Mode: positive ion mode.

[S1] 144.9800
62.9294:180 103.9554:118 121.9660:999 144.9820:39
Likely inorganic or metal-containing ion. A better scan would help confirm this. RT = 490 s

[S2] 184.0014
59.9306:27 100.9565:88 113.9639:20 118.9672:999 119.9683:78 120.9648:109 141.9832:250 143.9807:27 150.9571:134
Likely inorganic or metal-containing ion. RT = 492 s

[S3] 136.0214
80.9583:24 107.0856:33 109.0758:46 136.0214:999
Ion formula probably C7H6NS+. RT = 495 s

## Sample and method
Organism or sample type: Rattus
MS platform: Q Exactive
Preparation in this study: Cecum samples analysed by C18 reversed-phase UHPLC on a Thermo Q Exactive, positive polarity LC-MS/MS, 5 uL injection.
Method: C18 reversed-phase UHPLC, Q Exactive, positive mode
Material: cecum
Dataset: SEED - Rat Cecum
